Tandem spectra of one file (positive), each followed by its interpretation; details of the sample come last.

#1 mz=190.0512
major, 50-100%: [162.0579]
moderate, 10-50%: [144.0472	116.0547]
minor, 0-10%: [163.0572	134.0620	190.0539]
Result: Ion formula probably C7H12NO3S+. A better scan would help confirm this. Elutes at 75 s.

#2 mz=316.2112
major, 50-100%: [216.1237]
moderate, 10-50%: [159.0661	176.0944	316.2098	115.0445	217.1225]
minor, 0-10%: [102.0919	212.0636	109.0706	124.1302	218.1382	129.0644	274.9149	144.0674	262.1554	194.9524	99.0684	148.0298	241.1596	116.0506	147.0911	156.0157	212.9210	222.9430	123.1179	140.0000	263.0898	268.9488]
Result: Tentatively COC(=O)CCC(=O)OCCN1C(C)(C)CC(O)CC1(C)C (C16H29NO5, [M+H]+). Elutes at 92 s.
Possible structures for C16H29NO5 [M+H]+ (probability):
  0.58 COC(=O)CCC(=O)OCCN1C(C)(C)CC(O)CC1(C)C
  0.42 not listed
Assigned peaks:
  m/z 102.0919 C5H12NO+
  m/z 123.1179 C9H15+
  m/z 144.0674 C6H10NO3+
  m/z 159.0661 C7H11O4+
  m/z 216.1237 C10H18NO4+
  m/z 217.1225 C14H17O2+ (C2H13NO3 lost)
  m/z 218.1382 C10H20NO4+ (C6H10O lost)

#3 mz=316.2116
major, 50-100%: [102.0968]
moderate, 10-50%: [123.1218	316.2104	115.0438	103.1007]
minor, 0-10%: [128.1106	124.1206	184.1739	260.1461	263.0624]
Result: Ion formula probably C16H30NO5+. A better scan would help confirm this. Much of the strong signal is not assigned to this ion. Elutes at 140 s.

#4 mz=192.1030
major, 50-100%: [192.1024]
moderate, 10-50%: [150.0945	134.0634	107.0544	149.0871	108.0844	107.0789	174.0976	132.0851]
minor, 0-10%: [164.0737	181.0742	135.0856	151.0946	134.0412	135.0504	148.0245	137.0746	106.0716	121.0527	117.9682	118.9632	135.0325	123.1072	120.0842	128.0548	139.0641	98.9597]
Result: Ion formula probably C11H14NO2+. A better scan would help confirm this. Much of the strong signal is not assigned to this ion. Elutes at 141 s.

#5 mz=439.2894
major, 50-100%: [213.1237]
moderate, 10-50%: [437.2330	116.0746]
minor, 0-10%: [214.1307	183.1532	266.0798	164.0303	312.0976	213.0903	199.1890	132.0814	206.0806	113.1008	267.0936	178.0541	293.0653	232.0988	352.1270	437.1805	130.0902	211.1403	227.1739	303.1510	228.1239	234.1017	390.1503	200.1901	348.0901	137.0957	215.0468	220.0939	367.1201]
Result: Ion formula probably C22H39N4O5+. Elutes at 171 s.
Possible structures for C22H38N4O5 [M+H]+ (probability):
  0.12 CCC(C)C(N)C(=O)NC(CC(C)C)C(=O)N1CCCC1C(=O)N1CCCC1C(=O)O
  0.03 CCC(C)C(N)C(=O)NC(C(=O)N1CCCC1C(=O)N1CCCC1C(=O)O)C(C)CC (in silico)
  0.03 CCC(C)C(NC(=O)C(N)CC(C)C)C(=O)N1CCCC1C(=O)N1CCCC1C(=O)O (in silico)
  0.82 not listed
Assigned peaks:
  m/z 164.0303 C3H6N3O5+
  m/z 213.1237 C10H17N2O3+

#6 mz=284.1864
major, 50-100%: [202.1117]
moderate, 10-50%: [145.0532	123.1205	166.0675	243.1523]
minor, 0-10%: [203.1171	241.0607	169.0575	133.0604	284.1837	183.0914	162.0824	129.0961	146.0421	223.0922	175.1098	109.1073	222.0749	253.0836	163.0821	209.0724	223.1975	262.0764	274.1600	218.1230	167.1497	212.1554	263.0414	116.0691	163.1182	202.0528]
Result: Ion formula probably C15H26NO4+. A better scan would help confirm this. Much of the strong signal is not assigned to this ion. Elutes at 177 s.

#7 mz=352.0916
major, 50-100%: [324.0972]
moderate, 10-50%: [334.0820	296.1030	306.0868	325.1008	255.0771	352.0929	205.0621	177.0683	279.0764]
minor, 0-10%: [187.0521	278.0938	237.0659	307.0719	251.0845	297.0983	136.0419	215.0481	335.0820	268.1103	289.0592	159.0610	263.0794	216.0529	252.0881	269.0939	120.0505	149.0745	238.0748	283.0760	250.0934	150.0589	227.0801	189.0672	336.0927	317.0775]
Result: C18H14N3O5+; most likely C18H13N3O5 as [M+H]+. No structure assigned. Elutes at 179 s.
Assigned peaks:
  m/z 187.0521 C10H7N2O2+
  m/z 205.0621 C10H9N2O3+
  m/z 237.0659 C14H9N2O2+
  m/z 251.0845 C15H11N2O2+
  m/z 255.0771 C14H11N2O3+ (C4H3NO2 lost)
  m/z 268.1103 C15H14N3O2+ (C3O3 lost)
  m/z 278.0938 C16H12N3O2+ (C2H2O3 lost)
  m/z 279.0764 C16H11N2O3+ (C2H3NO2 lost)
  m/z 296.1030 C16H14N3O3+ (C2O2 lost)
  m/z 306.0868 C17H12N3O3+ (CH2O2 lost)
  m/z 307.0719 C17H11N2O4+ (CH3NO lost)
  m/z 324.0972 C17H14N3O4+ (CO lost)
  m/z 334.0820 C18H12N3O4+ (H2O lost)
  m/z 352.0929 precursor

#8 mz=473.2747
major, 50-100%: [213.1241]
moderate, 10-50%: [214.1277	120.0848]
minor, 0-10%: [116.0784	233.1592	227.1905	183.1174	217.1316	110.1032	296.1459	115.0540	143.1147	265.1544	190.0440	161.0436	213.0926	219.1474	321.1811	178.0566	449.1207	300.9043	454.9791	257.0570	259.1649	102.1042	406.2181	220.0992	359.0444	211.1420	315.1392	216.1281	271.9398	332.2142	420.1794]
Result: C25H37N4O5+; most likely C25H36N4O5 as [M+H]+. No structure assigned. Elutes at 181 s.
Possible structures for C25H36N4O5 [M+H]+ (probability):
  0.11 Ile-Phe-Pro-Pro, CCC(C)C(N)C(=O)NC(Cc1ccccc1)C(=O)N1CCCC1C(=O)N1CCCC1C(=O)O
  0.11 CCC(C)C(NC(=O)C(N)Cc1ccccc1)C(=O)N1CCCC1C(=O)N1CCCC1C(=O)O (in silico)
  0.09 CC(C)CC(NC(=O)C(N)Cc1ccccc1)C(=O)N1CCCC1C(=O)N1CCCC1C(=O)O (in silico)
  0.69 not listed
Assigned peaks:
  m/z 115.0540 C9H7+
  m/z 183.1174 C14H15+
  m/z 213.1241 C10H17N2O3+
  m/z 217.1316 C8H17N4O3+
  m/z 265.1544 C14H21N2O3+
  m/z 296.1459 C22H18N+

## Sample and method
Species: Trachymyrmex septentrionalis
Acquired on: impact
Study design: Extracts of Trachymyrmex septentrionalis fungus garden and ants (adults, and treated groups) colonized or treated with three Trichoderma strains, compared with PBS control. The design aims to profile metabolites produced by Trichoderma in fungus gardens.
Run details: extract: dichloromethane-methanol 2:1; treatment: control (PBS)
Dataset: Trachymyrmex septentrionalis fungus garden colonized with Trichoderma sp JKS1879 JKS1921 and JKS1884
